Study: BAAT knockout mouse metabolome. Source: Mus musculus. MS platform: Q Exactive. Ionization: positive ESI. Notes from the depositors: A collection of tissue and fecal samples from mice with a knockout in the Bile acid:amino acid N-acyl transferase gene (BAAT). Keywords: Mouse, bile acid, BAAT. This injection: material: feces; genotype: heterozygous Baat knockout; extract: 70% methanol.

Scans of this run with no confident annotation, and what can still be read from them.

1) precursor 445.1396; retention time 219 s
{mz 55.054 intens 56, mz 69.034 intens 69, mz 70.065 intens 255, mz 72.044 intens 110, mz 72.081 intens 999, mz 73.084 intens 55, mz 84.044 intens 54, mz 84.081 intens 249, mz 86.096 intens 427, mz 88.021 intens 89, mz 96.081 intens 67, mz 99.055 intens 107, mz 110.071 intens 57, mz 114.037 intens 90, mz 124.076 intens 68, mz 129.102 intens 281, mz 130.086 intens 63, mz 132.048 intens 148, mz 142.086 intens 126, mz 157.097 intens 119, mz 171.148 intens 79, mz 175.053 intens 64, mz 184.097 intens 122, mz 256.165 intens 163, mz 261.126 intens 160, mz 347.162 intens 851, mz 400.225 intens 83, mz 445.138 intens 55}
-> Likely formula C15H29N2O9PS ([M+H]+, ion C15H30N2O9PS+).
Fragment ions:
  445.138 C15H30N2O9PS+ precursor
  347.162 C15H27N2O5S+ loss of H3PO4
  261.126 C11H21N2O3S+
  184.097 C9H14NO3+
  175.053 C6H11N2O2S+
  171.148 C9H19N2O+
  157.097 C7H13N2O2+
  142.086 C7H12NO2+
  132.048 C5H10NOS+
  130.086 C6H12NO2+
  129.102 C6H13N2O+
  124.076 C7H10NO+
  114.037 C5H8NS+
  99.055 C4H7N2O+
  96.081 C6H10N+
  88.021 C3H6NS+
  86.096 C5H12N+
  84.081 C5H10N+
  84.044 C4H6NO+
  72.081 C4H10N+
  72.044 C3H6NO+
  70.065 C4H8N+
  69.034 C4H5O+
  55.054 C4H7+
Ranked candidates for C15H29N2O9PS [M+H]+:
  CC(O)CC(=O)SCCNC(=O)CCNC(=O)C(O)C(C)(C)COP(=O)(O)O (in silico) 12%
  none of these 88%

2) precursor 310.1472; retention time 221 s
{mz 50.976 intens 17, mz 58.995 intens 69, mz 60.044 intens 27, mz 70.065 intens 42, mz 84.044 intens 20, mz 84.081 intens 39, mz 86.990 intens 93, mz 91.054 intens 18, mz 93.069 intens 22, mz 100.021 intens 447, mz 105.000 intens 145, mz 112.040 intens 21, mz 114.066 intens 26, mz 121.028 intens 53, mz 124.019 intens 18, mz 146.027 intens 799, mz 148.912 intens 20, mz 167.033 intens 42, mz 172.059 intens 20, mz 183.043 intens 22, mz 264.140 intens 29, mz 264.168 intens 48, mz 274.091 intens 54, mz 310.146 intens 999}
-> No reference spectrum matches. Formula candidates: C16H24NO3S+ 0.82. If right, neutral C16H23NO3S, [M+H]+. If C16H24NO3S+: assigned ions: 146.027 C5H8NO2S+, 121.028 C7H5O2+, 105.000 C3H5O2S+, 100.021 C4H6NS+, 86.990 C3H3OS+, 84.081 C5H10N+, 70.065 C4H8N+, 58.995 C2H3S+.

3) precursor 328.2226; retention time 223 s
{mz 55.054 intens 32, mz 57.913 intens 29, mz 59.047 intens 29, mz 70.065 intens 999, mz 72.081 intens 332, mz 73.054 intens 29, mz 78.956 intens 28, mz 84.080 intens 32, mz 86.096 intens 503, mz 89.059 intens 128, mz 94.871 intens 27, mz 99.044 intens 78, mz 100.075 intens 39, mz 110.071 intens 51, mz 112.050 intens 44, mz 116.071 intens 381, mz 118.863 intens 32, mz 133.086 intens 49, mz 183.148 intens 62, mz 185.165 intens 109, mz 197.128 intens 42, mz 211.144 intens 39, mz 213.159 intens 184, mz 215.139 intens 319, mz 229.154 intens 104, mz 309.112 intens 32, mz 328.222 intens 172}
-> Tentatively Leu-Val-Pro, CC(C)CC(N)C(=O)NC(C(=O)N1CCCC1C(=O)O)C(C)C or a related isomer (C16H29N3O4, [M+H]+). Class: Carboxylic acids and derivatives.
Fragment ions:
  328.222 C16H30N3O4+ precursor
  229.154 C11H21N2O3+ loss of C5H9NO
  215.139 C10H19N2O3+
  213.159 C11H21N2O2+
  197.128 C10H17N2O2+
  185.165 C10H21N2O+
  183.148 C10H19N2O+
  116.071 C5H10NO2+
  112.050 C4H6N3O+
  110.071 C5H8N3+
  99.044 C5H7O2+
  86.096 C5H12N+
  72.081 C4H10N+
  70.065 C4H8N+
Ranked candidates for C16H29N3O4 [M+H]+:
  Ile-Val-Pro, CCC(C)C(N)C(=O)NC(C(=O)N1CCCC1C(=O)O)C(C)C 14%
  Leu-Val-Pro, CC(C)CC(N)C(=O)NC(C(=O)N1CCCC1C(=O)O)C(C)C 6%
  Val-Ile-Pro, CCC(C)C(NC(=O)C(N)C(C)C)C(=O)N1CCCC1C(=O)O 6%
  none of these 74%

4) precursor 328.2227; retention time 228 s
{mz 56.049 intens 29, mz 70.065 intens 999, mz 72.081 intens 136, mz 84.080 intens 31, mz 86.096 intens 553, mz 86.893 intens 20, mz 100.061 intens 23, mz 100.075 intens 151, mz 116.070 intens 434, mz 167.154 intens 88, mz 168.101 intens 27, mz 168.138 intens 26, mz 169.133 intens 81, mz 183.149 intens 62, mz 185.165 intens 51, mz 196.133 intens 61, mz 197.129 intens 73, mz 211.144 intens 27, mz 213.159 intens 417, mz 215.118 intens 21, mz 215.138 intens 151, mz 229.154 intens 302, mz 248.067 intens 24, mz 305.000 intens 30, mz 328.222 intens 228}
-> Tentatively Leu-Val-Pro, CC(C)CC(N)C(=O)NC(C(=O)N1CCCC1C(=O)O)C(C)C or a related isomer (C16H29N3O4, [M+H]+). Class: Carboxylic acids and derivatives.
Fragment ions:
  328.222 C16H30N3O4+ precursor
  229.154 C11H21N2O3+ loss of C5H9NO
  215.138 C10H19N2O3+
  213.159 C11H21N2O2+
  197.129 C10H17N2O2+
  196.133 C11H18NO2+
  185.165 C10H21N2O+
  183.149 C10H19N2O+
  169.133 C9H17N2O+
  167.154 C10H19N2+
  116.070 C5H10NO2+
  100.075 C5H10NO+
  86.096 C5H12N+
  72.081 C4H10N+
  70.065 C4H8N+
Ranked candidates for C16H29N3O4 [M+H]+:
  Ile-Val-Pro, CCC(C)C(N)C(=O)NC(C(=O)N1CCCC1C(=O)O)C(C)C 14%
  Leu-Val-Pro, CC(C)CC(N)C(=O)NC(C(=O)N1CCCC1C(=O)O)C(C)C 6%
  Val-Ile-Pro, CCC(C)C(NC(=O)C(N)C(C)C)C(=O)N1CCCC1C(=O)O 6%
  none of these 74%

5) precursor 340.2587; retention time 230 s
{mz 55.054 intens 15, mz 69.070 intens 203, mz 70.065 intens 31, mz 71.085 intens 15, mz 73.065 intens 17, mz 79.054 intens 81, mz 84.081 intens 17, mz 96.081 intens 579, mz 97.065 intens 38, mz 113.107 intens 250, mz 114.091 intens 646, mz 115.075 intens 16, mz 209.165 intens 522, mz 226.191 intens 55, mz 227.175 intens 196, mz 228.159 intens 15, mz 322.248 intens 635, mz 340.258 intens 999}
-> Likely O=C1CCCCCNC(=O)CCCCCNC(=O)CCCCCN1 (C18H33N3O3, [M+H]+). Class: Lactams.
Fragment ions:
  340.258 C18H34N3O3+ precursor
  322.248 C18H32N3O2+ loss of H2O
  227.175 C12H23N2O2+
  226.191 C12H24N3O+
  209.165 C12H21N2O+
  114.091 C6H12NO+
  113.107 C6H13N2+
  97.065 C6H9O+
  96.081 C6H10N+
  79.054 C6H7+
  70.065 C4H8N+
  69.070 C5H9+
Ranked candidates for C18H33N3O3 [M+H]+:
  O=C1CCCCCNC(=O)CCCCCNC(=O)CCCCCN1 75%
  none of these 25%

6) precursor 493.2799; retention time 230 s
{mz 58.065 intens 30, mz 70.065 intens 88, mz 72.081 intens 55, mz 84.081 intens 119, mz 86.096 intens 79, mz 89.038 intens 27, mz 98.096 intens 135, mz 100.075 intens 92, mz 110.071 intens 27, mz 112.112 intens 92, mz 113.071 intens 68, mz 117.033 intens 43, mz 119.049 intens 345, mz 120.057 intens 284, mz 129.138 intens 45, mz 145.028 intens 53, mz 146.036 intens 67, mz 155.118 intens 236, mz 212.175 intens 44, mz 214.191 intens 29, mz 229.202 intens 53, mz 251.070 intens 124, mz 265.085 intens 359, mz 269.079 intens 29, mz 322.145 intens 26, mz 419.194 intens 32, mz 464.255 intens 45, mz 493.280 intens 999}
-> Likely formula C28H36N4O4 ([M+H]+, ion C28H37N4O4+).
Fragment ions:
  493.280 C28H37N4O4+ precursor
  464.255 C27H34N3O4+ loss of CH3N
  419.194 C25H27N2O4+ loss of C3H10N2
  265.085 C17H13O3+
  251.070 C16H11O3+
  229.202 C11H25N4O+
  214.191 C11H24N3O+
  212.175 C11H22N3O+
  155.118 C8H15N2O+
  146.036 C9H6O2+•
  145.028 C9H5O2+
  129.138 C7H17N2+
  120.057 C8H8O+•
  119.049 C8H7O+
  117.033 C8H5O+
  113.071 C5H9N2O+
  112.112 C7H14N+
  110.071 C5H8N3+
  100.075 C5H10NO+
  98.096 C6H12N+
  89.038 C7H5+
  86.096 C5H12N+
  84.081 C5H10N+
  72.081 C4H10N+
  70.065 C4H8N+
  58.065 C3H8N+
Ranked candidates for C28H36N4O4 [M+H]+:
  O=C1C2c3cc(ccc3OC2c2ccc(O)cc2)C2CC(O)=NCCCN1CCCCNCCCN2 24%
  O=C1CC2NCCCNCCCCN(CCCN1)C(=O)C=Cc1ccc(O)c(c1)Oc1ccc2cc1 20%
  O=C1CC2NCCCNCCCCN(CCCN1)C(=O)C1c3c(cccc32)OC1c1ccc(O)cc1 6%
  O=C1CC2NCCCCNCCCN(CCCN1)C(=O)C1c3cc2ccc3OC1c1ccc(O)cc1 3%
  none of these 47%

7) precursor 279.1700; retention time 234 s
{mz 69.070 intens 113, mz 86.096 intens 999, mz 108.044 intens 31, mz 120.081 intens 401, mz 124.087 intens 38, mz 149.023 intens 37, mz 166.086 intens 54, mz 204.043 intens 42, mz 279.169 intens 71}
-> Tentatively H-Leu-Phe-OH, CC(C)CC(N)C(=O)NC(Cc1ccccc1)C(=O)O or a related isomer (C15H22N2O3, [M+H]+). Class: Carboxylic acids and derivatives.
Fragment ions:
  279.169 C15H23N2O3+ precursor
  166.086 C9H12NO2+
  120.081 C8H10N+
  86.096 C5H12N+
  69.070 C5H9+
Ranked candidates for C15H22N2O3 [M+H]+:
  H-Leu-Phe-OH, CC(C)CC(N)C(=O)NC(Cc1ccccc1)C(=O)O 52%
  H-Ile-Phe, CCC(C)C(N)C(=O)NC(Cc1ccccc1)C(=O)O 6%
  none of these 42%

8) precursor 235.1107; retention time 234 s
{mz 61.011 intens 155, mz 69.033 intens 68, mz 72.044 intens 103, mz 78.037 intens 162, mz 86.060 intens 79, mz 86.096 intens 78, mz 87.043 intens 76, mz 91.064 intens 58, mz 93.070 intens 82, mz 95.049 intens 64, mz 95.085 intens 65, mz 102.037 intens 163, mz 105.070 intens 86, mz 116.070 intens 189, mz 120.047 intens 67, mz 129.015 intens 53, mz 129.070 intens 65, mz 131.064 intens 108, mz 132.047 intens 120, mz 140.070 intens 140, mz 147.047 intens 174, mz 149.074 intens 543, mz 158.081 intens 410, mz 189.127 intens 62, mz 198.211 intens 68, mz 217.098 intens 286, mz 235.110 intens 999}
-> Ion formula probably C9H19N2O3S+.
Fragment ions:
  235.110 C9H19N2O3S+ precursor
  158.081 C7H12NO3+ loss of C2H7NS
  149.074 C5H13N2OS+ loss of C4H6O2
  147.047 C6H11O2S+ loss of C3H8N2O
  140.070 C7H10NO2+ loss of C2H9NOS
  132.047 C5H10NOS+
  131.064 C5H11N2S+
  120.047 C4H10NOS+
  116.070 C5H10NO2+
  105.070 C8H9+
  102.037 C4H8NS+
  95.085 C7H11+
  95.049 C6H7O+
  93.070 C7H9+
  87.043 C4H7O2+
  86.096 C5H12N+
  86.060 C4H8NO+
  78.037 C2H8NS+
  72.044 C3H6NO+
  69.033 C4H5O+
  61.011 C2H5S+

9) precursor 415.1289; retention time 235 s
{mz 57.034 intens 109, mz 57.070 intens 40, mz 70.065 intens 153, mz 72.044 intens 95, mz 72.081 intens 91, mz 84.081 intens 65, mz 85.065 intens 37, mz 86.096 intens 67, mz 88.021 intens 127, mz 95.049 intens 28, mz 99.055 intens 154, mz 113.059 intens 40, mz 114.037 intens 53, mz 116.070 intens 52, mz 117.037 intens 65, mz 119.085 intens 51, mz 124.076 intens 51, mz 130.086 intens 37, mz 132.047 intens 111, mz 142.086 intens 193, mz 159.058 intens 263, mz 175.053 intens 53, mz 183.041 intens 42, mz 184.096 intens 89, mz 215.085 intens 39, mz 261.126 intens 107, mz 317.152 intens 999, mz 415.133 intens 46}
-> Likely CCC(=O)SCCNC(=O)CCNC(=O)C(O)C(C)(C)COP(=O)(O)O (C14H27N2O8PS, [M+H]+). Class: Carboxylic acids and derivatives.
Fragment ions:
  415.133 C14H28N2O8PS+ precursor
  317.152 C14H25N2O4S+ loss of H3PO4
  261.126 C11H21N2O3S+
  184.096 C9H14NO3+
  183.041 C5H12O5P+
  159.058 C6H11N2OS+
  142.086 C7H12NO2+
  132.047 C5H10NOS+
  124.076 C7H10NO+
  119.085 C9H11+
  117.037 C5H9OS+
  116.070 C5H10NO2+
  114.037 C5H8NS+
  99.055 C4H7N2O+
  88.021 C3H6NS+
  86.096 C5H12N+
  84.081 C5H10N+
  72.081 C4H10N+
  72.044 C3H6NO+
  70.065 C4H8N+
  57.070 C4H9+
  57.034 C3H5O+
Ranked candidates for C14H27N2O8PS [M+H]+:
  CCC(=O)SCCNC(=O)CCNC(=O)C(O)C(C)(C)COP(=O)(O)O 77%
  none of these 23%

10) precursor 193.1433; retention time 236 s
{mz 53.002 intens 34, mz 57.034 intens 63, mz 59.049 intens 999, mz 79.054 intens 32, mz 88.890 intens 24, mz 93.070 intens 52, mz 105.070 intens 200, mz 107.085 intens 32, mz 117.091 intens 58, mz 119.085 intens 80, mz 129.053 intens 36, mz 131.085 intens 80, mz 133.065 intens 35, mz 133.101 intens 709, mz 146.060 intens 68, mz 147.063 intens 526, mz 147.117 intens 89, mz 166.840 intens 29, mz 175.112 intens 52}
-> Ion formula probably C9H21O4+.

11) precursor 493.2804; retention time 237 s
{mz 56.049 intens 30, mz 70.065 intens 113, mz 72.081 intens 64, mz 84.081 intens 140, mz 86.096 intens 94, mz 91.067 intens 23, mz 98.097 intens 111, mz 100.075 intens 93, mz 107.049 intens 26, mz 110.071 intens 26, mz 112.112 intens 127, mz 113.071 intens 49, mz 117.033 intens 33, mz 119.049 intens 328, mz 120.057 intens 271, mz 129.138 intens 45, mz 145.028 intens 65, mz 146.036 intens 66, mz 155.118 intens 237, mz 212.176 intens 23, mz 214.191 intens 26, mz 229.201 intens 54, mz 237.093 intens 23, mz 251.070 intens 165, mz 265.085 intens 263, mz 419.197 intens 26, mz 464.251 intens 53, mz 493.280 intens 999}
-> Likely formula C28H36N4O4 ([M+H]+, ion C28H37N4O4+).
Fragment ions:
  493.280 C28H37N4O4+ precursor
  419.197 C25H27N2O4+ loss of C3H10N2
  265.085 C17H13O3+
  251.070 C16H11O3+
  229.201 C11H25N4O+
  214.191 C11H24N3O+
  212.176 C11H22N3O+
  155.118 C8H15N2O+
  146.036 C9H6O2+•
  145.028 C9H5O2+
  129.138 C7H17N2+
  120.057 C8H8O+•
  119.049 C8H7O+
  117.033 C8H5O+
  113.071 C5H9N2O+
  112.112 C7H14N+
  110.071 C5H8N3+
  107.049 C7H7O+
  100.075 C5H10NO+
  98.097 C6H12N+
  86.096 C5H12N+
  84.081 C5H10N+
  72.081 C4H10N+
  70.065 C4H8N+
  56.049 C3H6N+
Ranked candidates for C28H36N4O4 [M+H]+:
  O=C1C2c3cc(ccc3OC2c2ccc(O)cc2)C2CC(O)=NCCCN1CCCCNCCCN2 24%
  O=C1CC2NCCCNCCCCN(CCCN1)C(=O)C=Cc1ccc(O)c(c1)Oc1ccc2cc1 20%
  O=C1CC2NCCCNCCCCN(CCCN1)C(=O)C1c3c(cccc32)OC1c1ccc(O)cc1 6%
  O=C1CC2NCCCCNCCCN(CCCN1)C(=O)C1c3cc2ccc3OC1c1ccc(O)cc1 3%
  none of these 47%

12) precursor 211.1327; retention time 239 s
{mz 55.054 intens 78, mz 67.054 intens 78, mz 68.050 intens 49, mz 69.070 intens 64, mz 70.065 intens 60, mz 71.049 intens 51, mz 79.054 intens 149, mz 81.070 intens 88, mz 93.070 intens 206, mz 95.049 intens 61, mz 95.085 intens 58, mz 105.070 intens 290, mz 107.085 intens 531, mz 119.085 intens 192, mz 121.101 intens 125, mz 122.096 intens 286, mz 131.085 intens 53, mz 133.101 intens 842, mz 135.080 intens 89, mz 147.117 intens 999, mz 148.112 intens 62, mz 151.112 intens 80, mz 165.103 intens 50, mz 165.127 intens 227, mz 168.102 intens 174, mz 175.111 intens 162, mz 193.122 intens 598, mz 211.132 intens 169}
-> A weak lead: FA 12:3;O, C12H18O3, [M+H]+.
Fragment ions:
  211.132 C12H19O3+ precursor
  193.122 C12H17O2+ loss of H2O
  175.111 C12H15O+ loss of 2 H2O
  165.127 C11H17O+ loss of CH2O2
  151.112 C10H15O+ loss of C2H4O2
  147.117 C11H15+ loss of CH2O2 + H2O
  135.080 C9H11O+ loss of C3H8O2
  133.101 C10H13+ loss of C2H6O3
  131.085 C10H11+ loss of C2H8O3
  121.101 C9H13+ loss of C3H6O3
  119.085 C9H11+ loss of C3H8O3
  107.085 C8H11+
  105.070 C8H9+
  95.085 C7H11+
  95.049 C6H7O+
  93.070 C7H9+
  81.070 C6H9+
  79.054 C6H7+
  71.049 C4H7O+
  69.070 C5H9+
  67.054 C5H7+
  55.054 C4H7+

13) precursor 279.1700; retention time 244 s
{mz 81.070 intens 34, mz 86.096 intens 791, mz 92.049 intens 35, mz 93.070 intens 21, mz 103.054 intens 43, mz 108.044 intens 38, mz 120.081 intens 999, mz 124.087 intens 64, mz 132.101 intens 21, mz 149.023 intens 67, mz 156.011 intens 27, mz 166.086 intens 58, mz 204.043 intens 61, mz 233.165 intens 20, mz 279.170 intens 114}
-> Tentatively H-Ile-Phe, CCC(C)C(N)C(=O)NC(Cc1ccccc1)C(=O)O or a related isomer (C15H22N2O3, [M+H]+). Class: Carboxylic acids and derivatives.
Fragment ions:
  279.170 C15H23N2O3+ precursor
  166.086 C9H12NO2+
  149.023 C8H5O3+
  120.081 C8H10N+
  103.054 C8H7+
  86.096 C5H12N+
Ranked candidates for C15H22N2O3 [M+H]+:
  H-Leu-Phe-OH, CC(C)CC(N)C(=O)NC(Cc1ccccc1)C(=O)O 12%
  H-Phe-Leu-OH, CC(C)CC(NC(=O)C(N)Cc1ccccc1)C(=O)O 6%
  H-Ile-Phe, CCC(C)C(N)C(=O)NC(Cc1ccccc1)C(=O)O 5%
  Phenylalanylisoleucine, CCC(C)C(NC(=O)C(N)Cc1ccccc1)C(=O)O 3%
  none of these 74%

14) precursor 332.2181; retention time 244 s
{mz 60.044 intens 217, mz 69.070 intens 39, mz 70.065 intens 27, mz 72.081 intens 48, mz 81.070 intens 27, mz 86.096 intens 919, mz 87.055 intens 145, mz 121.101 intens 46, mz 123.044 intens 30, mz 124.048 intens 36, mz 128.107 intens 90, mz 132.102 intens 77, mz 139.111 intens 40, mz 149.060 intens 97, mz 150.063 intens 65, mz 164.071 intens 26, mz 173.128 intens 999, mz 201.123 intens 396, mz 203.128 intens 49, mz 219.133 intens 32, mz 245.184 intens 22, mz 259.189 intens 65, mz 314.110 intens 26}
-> Tentatively Ser-Ile-Leu, CCC(C)C(NC(=O)C(N)CO)C(=O)NC(CC(C)C)C(=O)O or a related isomer (C15H29N3O5, [M+H]+). Class: Carboxylic acids and derivatives.
Fragment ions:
  259.189 C14H27O4+ loss of CH3N3O
  201.123 C9H17N2O3+
  173.128 C8H17N2O2+
  149.060 C9H9O2+
  139.111 C9H15O+
  132.102 C6H14NO2+
  128.107 C7H14NO+
  121.101 C9H13+
  87.055 C3H7N2O+
  86.096 C5H12N+
  72.081 C4H10N+
  60.044 C2H6NO+
Ranked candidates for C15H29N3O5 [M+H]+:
  Ser-Ile-Ile, CCC(C)C(NC(=O)C(NC(=O)C(N)CO)C(C)CC)C(=O)O 16%
  Ser-Ile-Leu, CCC(C)C(NC(=O)C(N)CO)C(=O)NC(CC(C)C)C(=O)O 10%
  Ser-Leu-Leu, CC(C)CC(NC(=O)C(CC(C)C)NC(=O)C(N)CO)C(=O)O 4%
  Ser-Leu-Ile, CCC(C)C(NC(=O)C(CC(C)C)NC(=O)C(N)CO)C(=O)O 4%
  none of these 66%

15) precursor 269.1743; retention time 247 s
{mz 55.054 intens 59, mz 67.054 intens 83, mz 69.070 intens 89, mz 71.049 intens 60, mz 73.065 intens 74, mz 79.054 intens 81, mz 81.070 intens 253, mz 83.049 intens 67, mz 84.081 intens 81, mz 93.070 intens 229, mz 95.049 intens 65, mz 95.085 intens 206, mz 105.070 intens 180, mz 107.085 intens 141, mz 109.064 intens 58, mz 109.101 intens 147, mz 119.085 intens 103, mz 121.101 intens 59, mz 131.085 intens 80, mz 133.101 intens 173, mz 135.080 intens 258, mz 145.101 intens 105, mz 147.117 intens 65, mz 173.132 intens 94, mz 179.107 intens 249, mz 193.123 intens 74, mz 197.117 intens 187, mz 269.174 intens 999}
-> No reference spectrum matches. No confident formula. Small ions: 147.117 C11H15+, 135.080 C9H11O+, 133.101 C10H13+, 121.101 C9H13+, 119.085 C9H11+, 109.101 C8H13+, 109.064 C7H9O+, 107.085 C8H11+, 105.070 C8H9+, 95.085 C7H11+, 95.049 C6H7O+, 93.070 C7H9+, 84.081 C5H10N+, 83.049 C5H7O+, 81.070 C6H9+, 79.054 C6H7+, 73.065 C4H9O+, 71.049 C4H7O+, 69.070 C5H9+, 67.054 C5H7+, 55.054 C4H7+. Possible markers: 84.081 (lysine or pipecolate immonium).

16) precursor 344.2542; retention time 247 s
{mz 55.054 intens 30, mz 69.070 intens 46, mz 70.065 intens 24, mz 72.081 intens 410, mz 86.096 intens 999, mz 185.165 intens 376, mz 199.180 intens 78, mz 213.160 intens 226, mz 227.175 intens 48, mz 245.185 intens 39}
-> Tentatively Val-Leu-Ile, CCC(C)C(NC(=O)C(CC(C)C)NC(=O)C(N)C(C)C)C(=O)O or a related isomer (C17H33N3O4, [M+H]+). Class: Polypeptides.
Fragment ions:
  227.175 C12H23N2O2+
  213.160 C11H21N2O2+
  199.180 C11H23N2O+
  185.165 C10H21N2O+
  86.096 C5H12N+
  72.081 C4H10N+
  69.070 C5H9+
Ranked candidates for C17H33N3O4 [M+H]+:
  Val-Ile-Ile, CCC(C)C(NC(=O)C(NC(=O)C(N)C(C)C)C(C)CC)C(=O)O 6%
  Val-Ile-Leu, CCC(C)C(NC(=O)C(N)C(C)C)C(=O)NC(CC(C)C)C(=O)O 4%
  Val-Leu-Ile, CCC(C)C(NC(=O)C(CC(C)C)NC(=O)C(N)C(C)C)C(=O)O 3%
  none of these 87%

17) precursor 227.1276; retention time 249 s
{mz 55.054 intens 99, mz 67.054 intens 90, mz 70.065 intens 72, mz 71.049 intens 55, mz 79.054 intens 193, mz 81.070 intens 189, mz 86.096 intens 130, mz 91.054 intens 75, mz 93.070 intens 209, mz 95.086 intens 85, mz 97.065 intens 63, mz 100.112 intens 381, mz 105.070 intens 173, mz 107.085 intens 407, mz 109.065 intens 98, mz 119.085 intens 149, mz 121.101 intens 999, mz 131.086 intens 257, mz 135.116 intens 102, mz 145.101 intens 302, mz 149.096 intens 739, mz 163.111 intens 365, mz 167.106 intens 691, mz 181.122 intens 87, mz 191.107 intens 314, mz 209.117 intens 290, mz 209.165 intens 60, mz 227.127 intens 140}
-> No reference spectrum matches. No confident formula. Precursor loses H2O to 209.117, 2 H2O to 191.107, C2H4O2 to 167.106, CH2O2 + H2O to 163.111. Small ions: 163.111 C11H15O+, 149.096 C10H13O+, 135.116 C10H15+, 121.101 C9H13+, 119.085 C9H11+, 109.065 C7H9O+, 107.085 C8H11+, 105.070 C8H9+, 97.065 C6H9O+, 95.086 C7H11+, 93.070 C7H9+, 91.054 C7H7+, 86.096 C5H12N+, 81.070 C6H9+, 79.054 C6H7+, 71.049 C4H7O+, 70.065 C4H8N+, 67.054 C5H7+, 55.054 C4H7+.

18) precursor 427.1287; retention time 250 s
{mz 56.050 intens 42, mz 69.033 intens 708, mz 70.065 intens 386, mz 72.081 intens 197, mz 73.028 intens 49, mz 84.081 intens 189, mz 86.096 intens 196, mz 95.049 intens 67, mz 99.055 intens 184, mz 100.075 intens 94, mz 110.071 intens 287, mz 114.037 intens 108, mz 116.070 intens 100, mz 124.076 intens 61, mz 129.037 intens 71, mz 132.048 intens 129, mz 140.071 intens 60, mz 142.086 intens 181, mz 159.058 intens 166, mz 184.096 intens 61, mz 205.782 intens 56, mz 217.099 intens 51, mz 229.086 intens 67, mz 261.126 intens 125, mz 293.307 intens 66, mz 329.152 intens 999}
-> Tentatively CC=CC(=O)SCCNC(=O)CCNC(=O)C(O)C(C)(C)COP(=O)(O)O or a related isomer (C15H27N2O8PS, [M+H]+). Class: Carboxylic acids and derivatives.
Fragment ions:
  329.152 C15H25N2O4S+ loss of H3PO4
  261.126 C11H21N2O3S+
  184.096 C9H14NO3+
  159.058 C6H11N2OS+
  142.086 C7H12NO2+
  140.071 C7H10NO2+
  132.048 C5H10NOS+
  129.037 C6H9OS+
  124.076 C7H10NO+
  116.070 C5H10NO2+
  114.037 C5H8NS+
  100.075 C5H10NO+
  99.055 C4H7N2O+
  95.049 C6H7O+
  86.096 C5H12N+
  84.081 C5H10N+
  73.028 C3H5O2+
  72.081 C4H10N+
  70.065 C4H8N+
  69.033 C4H5O+
  56.050 C3H6N+
Ranked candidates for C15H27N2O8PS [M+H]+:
  CC=CC(=O)SCCNC(=O)CCNC(=O)C(O)C(C)(C)COP(=O)(O)O 36%
  C=C(C)C(=O)SCCNC(=O)CCNC(=O)C(O)C(C)(C)COP(=O)(O)O (in silico) 4%
  CC(C)(COP(=O)(O)O)C(O)C(=O)NCCC(=O)NCCSC(=O)C1CC1 (in silico) 3%
  none of these 57%

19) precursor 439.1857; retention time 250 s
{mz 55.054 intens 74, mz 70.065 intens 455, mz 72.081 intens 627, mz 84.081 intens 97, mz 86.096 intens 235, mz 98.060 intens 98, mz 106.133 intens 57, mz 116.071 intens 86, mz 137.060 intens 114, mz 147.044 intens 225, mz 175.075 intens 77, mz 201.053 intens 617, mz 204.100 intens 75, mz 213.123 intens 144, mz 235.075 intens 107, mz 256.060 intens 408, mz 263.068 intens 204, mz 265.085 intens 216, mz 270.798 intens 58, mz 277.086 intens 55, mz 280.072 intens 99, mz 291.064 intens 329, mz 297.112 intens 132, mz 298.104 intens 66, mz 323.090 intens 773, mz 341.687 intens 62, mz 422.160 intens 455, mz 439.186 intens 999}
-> Likely formula C24H26N2O6 ([M+H]+, ion C24H27N2O6+). A better scan would help confirm this.
Fragment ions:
  439.186 C24H27N2O6+ precursor
  422.160 C24H24NO6+ loss of NH3
  323.090 C19H15O5+
  297.112 C18H17O4+
  291.064 C18H11O4+
  280.072 C17H12O4+•
  277.086 C18H13O3+
  265.085 C17H13O3+
  256.060 C14H10NO4+
  235.075 C16H11O2+
  213.123 C10H17N2O3+
  201.053 C12H9O3+
  175.075 C11H11O2+
  147.044 C9H7O2+
  137.060 C8H9O2+
  116.071 C5H10NO2+
  98.060 C5H8NO+
  86.096 C5H12N+
  84.081 C5H10N+
  72.081 C4H10N+
  70.065 C4H8N+
  55.054 C4H7+
